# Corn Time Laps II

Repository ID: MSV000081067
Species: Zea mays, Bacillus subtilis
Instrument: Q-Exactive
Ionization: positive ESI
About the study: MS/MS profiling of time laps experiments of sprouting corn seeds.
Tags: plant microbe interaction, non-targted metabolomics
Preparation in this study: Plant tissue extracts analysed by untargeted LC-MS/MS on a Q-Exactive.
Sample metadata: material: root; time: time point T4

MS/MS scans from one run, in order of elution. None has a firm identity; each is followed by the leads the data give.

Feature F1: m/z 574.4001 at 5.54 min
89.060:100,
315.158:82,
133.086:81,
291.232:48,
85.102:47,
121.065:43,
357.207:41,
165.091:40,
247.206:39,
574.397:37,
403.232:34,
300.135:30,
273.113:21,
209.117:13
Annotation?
Low-mass fragments fit 133.086 C6H13O3+, 121.065 C8H9O+, 89.060 C4H9O2+, 85.102 C6H13+. Formula: undetermined. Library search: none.

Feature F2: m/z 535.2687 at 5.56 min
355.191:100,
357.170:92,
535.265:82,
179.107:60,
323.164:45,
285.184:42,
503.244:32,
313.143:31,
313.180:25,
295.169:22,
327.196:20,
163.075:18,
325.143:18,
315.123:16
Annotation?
Precursor loses CH4O to 503.244. Candidate ion formulas, none certain: C32H39O7+ (score 0.74, explains 100%); C24H43N2O9S+ (score 0.19, explains 100%). If C32H39O7+: fragments: 503.244 C31H35O6+, 357.170 C21H25O5+, 355.191 C22H27O4+, 327.196 C21H27O3+, 325.143 C20H21O4+, 323.164 C21H23O3+, 315.123 C18H19O5+, 313.180 C20H25O3+, 313.143 C19H21O4+, 295.169 C20H23O2+, 285.184 C19H25O2+, 179.107 C11H15O2+, 163.075 C10H11O2+. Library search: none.

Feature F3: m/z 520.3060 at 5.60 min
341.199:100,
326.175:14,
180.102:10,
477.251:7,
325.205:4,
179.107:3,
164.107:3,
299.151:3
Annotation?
Candidate ion formulas, none certain: C32H42NO5+ (score 0.81, explains 95%). If C32H42NO5+: peaks explained: 326.175 C20H24NO3+, 180.102 C10H14NO2+. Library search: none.

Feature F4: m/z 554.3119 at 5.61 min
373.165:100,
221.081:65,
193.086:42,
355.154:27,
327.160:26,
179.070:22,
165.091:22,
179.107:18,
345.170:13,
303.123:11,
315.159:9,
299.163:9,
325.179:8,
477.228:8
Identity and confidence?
Tentative composition C32H44NO7+.
Annotated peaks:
  m/z 477.228 C29H33O6+ (loss of C3H11NO)
  m/z 373.165 C21H25O6+
  m/z 355.154 C21H23O5+
  m/z 345.170 C20H25O5+
  m/z 327.160 C20H23O4+
  m/z 325.179 C21H25O3+
  m/z 315.159 C19H23O4+
  m/z 303.123 C17H19O5+
  m/z 221.081 C12H13O4+
  m/z 193.086 C11H13O3+
  m/z 179.107 C11H15O2+
  m/z 179.070 C10H11O3+
  m/z 165.091 C10H13O2+

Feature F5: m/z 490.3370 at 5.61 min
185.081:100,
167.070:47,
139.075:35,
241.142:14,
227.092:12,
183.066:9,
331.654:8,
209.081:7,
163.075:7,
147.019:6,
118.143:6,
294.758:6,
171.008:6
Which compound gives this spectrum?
Ion C25H48NO8+, likely [M+NH4]+ of C25H44O8; structure open. Likely class: Carboxylic acids and derivatives.
Annotated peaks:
  m/z 227.092 C11H15O5+
  m/z 209.081 C11H13O4+
  m/z 185.081 C9H13O4+
  m/z 183.066 C9H11O4+
  m/z 167.070 C9H11O3+
  m/z 163.075 C10H11O2+
  m/z 139.075 C8H11O2+

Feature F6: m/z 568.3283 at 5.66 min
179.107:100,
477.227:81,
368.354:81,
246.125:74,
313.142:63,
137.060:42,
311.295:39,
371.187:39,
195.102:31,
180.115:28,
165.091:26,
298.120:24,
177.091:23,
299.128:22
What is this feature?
Formula: undetermined. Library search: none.

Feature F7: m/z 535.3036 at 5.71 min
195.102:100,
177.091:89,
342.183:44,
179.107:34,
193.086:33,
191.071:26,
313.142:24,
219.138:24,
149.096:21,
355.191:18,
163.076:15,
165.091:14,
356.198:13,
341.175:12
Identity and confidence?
Low-mass fragments fit 149.096 C10H13O+. Candidate ion formulas, none certain: C33H43O6+ (score 0.08, explains 93%). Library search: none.

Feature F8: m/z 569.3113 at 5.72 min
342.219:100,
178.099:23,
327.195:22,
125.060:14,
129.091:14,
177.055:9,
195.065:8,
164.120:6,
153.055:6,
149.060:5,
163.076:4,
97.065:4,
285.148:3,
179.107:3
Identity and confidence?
Candidate ion formulas, none certain: C33H45O8+ (score 0.81, explains 97%). If C33H45O8+: assigned ions: 327.195 C21H27O3+, 195.065 C10H11O4+, 177.055 C10H9O3+, 153.055 C8H9O3+, 149.060 C9H9O2+, 129.091 C7H13O2+, 125.060 C7H9O2+. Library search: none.

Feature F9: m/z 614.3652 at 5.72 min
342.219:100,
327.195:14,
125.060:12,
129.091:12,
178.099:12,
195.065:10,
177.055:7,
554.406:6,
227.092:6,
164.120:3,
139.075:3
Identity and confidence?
Low-mass fragments fit 129.091 C7H13O2+, 125.060 C7H9O2+. Candidate ion formulas, none certain: C30H52N3O10+ (score 0.27, explains 93%). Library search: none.

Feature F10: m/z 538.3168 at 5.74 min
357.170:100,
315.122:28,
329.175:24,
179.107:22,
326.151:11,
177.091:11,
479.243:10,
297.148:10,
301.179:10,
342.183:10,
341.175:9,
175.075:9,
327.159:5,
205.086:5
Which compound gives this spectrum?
Tentatively COc1cc(C(C)C)c(Oc2c(C)c(OC)cc(C(C)C)c2OC2=C(C)C(=O)C=C(C(C)C)C2=O)cc1C or a related isomer (C32H40O6, [M+NH4]+).
Possible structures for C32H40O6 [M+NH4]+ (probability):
  COc1cc(C(C)C)c(Oc2c(C)c(OC)cc(C(C)C)c2OC2=C(C)C(=O)C=C(C(C)C)C2=O)cc1C (40%)
  other (60%)
Annotated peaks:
  m/z 479.243 C29H35O6+ (loss of C3H9N)
  m/z 357.170 C21H25O5+
  m/z 341.175 C21H25O4+
  m/z 329.175 C20H25O4+
  m/z 327.159 C20H23O4+
  m/z 326.151 C20H22O4+•
  m/z 315.122 C18H19O5+
  m/z 301.179 C19H25O3+
  m/z 297.148 C19H21O3+
  m/z 205.086 C12H13O3+
  m/z 179.107 C11H15O2+
  m/z 177.091 C11H13O2+
  m/z 175.075 C11H11O2+

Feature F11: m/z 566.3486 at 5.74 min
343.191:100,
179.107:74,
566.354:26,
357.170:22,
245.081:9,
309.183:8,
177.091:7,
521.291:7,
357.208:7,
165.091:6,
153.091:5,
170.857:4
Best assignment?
Candidate ion formulas, none certain: C34H48NO6+ (score 0.80, explains 89%). If C34H48NO6+: assigned ions: 521.291 C32H41O6+, 357.170 C21H25O5+, 343.191 C21H27O4+, 245.081 C14H13O4+, 179.107 C11H15O2+, 177.091 C11H13O2+, 165.091 C10H13O2+, 153.091 C9H13O2+. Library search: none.

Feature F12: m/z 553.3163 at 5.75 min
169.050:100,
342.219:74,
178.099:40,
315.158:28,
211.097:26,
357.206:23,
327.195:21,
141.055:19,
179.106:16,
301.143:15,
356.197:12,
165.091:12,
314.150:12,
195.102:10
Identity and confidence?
Tentative composition C33H45O7+.
Annotated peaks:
  m/z 357.206 C22H29O4+
  m/z 356.197 C22H28O4+•
  m/z 342.219 C22H30O3+•
  m/z 327.195 C21H27O3+
  m/z 314.150 C19H22O4+•
  m/z 301.143 C18H21O4+
  m/z 211.097 C11H15O4+
  m/z 195.102 C11H15O3+
  m/z 179.106 C11H15O2+
  m/z 178.099 C11H14O2+•
  m/z 169.050 C8H9O4+
  m/z 165.091 C10H13O2+
  m/z 141.055 C7H9O3+

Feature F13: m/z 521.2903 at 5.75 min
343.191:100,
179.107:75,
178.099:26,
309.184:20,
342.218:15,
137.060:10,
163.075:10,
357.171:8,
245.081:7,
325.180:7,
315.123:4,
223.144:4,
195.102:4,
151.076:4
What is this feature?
Tentative composition C32H41O6+. Another ion of the same compound would help confirm this.
Annotated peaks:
  m/z 357.171 C21H25O5+
  m/z 343.191 C21H27O4+
  m/z 342.218 C22H30O3+•
  m/z 325.180 C21H25O3+
  m/z 315.123 C18H19O5+
  m/z 309.184 C21H25O2+
  m/z 245.081 C14H13O4+
  m/z 179.107 C11H15O2+
  m/z 178.099 C11H14O2+•
  m/z 163.075 C10H11O2+
  m/z 137.060 C8H9O2+

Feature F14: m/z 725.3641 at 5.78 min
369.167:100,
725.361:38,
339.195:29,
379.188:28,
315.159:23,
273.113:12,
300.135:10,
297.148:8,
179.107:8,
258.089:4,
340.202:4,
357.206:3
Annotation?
Candidate ion formulas, none certain: C39H53N2O11+ (score 0.08, explains 93%). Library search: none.

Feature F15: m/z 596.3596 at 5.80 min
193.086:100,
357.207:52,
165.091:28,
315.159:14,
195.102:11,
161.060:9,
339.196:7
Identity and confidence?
Candidate ion formulas, none certain: C35H50NO7+ (score 0.67, explains 91%). If C35H50NO7+: fragments: 357.207 C22H29O4+, 339.196 C22H27O3+, 315.159 C19H23O4+, 195.102 C11H15O3+, 193.086 C11H13O3+, 165.091 C10H13O2+, 161.060 C10H9O2+. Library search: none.

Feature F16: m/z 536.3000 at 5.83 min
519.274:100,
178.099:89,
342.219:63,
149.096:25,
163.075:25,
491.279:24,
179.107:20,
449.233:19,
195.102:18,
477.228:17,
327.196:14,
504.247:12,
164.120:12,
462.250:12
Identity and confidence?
Precursor loses NH3 to 519.274, CH3NO to 491.279, C3H9N to 477.228. Low-mass fragments fit 149.096 C10H13O+. Candidate ion formulas, none certain: C25H47NO9P+ (score 0.41, explains 92%). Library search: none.

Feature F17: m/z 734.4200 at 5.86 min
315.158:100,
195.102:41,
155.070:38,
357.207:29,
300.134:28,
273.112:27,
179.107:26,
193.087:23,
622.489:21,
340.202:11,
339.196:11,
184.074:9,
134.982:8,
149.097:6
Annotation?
Candidate ion formulas, none certain: C34H66NNaO12P+ (score 0.38, explains 94%). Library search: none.

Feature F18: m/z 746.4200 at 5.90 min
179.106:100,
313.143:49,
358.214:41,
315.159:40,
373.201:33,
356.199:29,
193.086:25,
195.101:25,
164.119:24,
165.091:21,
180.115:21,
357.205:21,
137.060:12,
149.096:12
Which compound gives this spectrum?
Low-mass fragments fit 149.096 C10H13O+. Formula: undetermined. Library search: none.

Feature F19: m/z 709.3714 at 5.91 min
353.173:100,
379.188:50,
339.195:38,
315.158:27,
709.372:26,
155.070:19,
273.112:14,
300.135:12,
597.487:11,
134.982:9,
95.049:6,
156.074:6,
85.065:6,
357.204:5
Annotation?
Low-mass fragments fit 155.070 C8H11O3+, 95.049 C6H7O+, 85.065 C5H9O+. Formula: undetermined. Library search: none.

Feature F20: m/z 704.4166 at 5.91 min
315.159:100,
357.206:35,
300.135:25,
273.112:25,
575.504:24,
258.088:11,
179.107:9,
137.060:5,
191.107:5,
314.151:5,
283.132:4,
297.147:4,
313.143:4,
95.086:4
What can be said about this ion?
Candidate ion formulas, none certain: C42H58NO8+ (score 0.31, explains 86%). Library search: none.

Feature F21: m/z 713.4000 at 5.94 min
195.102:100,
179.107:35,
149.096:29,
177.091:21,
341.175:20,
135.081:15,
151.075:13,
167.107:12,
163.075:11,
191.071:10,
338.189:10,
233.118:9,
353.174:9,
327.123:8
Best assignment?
Low-mass fragments fit 149.096 C10H13O+, 135.081 C9H11O+. Candidate ion formulas, none certain: C39H57N2O10+ (score 0.09, explains 100%). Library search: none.

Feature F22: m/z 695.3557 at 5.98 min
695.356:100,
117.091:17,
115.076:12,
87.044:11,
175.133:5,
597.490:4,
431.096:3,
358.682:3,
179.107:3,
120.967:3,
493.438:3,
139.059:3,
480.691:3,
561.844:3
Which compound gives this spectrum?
Low-mass fragments fit 117.091 C6H13O2+, 115.076 C6H11O2+, 87.044 C4H7O2+. Formula: undetermined. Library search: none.

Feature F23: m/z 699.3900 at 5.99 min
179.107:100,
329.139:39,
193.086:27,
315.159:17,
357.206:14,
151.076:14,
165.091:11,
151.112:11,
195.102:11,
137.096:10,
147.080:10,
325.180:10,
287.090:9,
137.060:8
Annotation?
Low-mass fragments fit 151.112 C10H15O+, 151.076 C9H11O2+, 137.096 C9H13O+. Candidate ion formulas, none certain: C43H55O8+ (score 0.44, explains 92%). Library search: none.

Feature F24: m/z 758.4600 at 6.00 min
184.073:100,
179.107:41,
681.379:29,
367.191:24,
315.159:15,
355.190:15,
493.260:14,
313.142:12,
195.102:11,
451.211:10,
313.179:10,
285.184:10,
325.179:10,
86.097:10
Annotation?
Low-mass fragments fit 86.097 C5H12N+. Candidate ion formulas, none certain: C39H69NO11P+ (score 0.24, explains 100%). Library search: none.

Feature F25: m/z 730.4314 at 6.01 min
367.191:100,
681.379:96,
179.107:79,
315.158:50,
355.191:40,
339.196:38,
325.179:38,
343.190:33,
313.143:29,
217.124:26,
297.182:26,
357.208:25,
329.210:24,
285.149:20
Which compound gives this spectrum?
Candidate ion formulas, none certain: C44H60NO8+ (score 0.20, explains 87%). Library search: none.

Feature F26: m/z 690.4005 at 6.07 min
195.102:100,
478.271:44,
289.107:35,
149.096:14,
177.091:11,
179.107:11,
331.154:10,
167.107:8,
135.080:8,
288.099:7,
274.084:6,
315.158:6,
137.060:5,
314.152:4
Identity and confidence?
Low-mass fragments fit 149.096 C10H13O+, 135.080 C9H11O+. Candidate ion formulas, none certain: C41H56NO8+ (score 0.43, explains 97%). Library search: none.

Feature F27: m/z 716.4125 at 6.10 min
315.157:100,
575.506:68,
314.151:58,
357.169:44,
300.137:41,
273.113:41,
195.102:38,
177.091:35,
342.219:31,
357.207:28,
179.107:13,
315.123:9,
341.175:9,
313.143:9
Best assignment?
Formula: undetermined. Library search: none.

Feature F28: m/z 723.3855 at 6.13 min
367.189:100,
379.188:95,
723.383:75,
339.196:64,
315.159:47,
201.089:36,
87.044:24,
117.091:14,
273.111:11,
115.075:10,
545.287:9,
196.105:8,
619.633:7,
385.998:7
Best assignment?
Low-mass fragments fit 117.091 C6H13O2+, 115.075 C6H11O2+, 87.044 C4H7O2+. Candidate ion formulas, none certain: C38H60O11P+ (score 0.13, explains 86%). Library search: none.

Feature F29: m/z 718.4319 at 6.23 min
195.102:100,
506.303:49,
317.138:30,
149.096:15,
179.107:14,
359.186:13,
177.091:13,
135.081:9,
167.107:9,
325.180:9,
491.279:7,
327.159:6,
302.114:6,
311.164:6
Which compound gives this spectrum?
Low-mass fragments fit 149.096 C10H13O+, 135.081 C9H11O+. Candidate ion formulas, none certain: C43H60NO8+ (score 0.42, explains 97%). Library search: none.
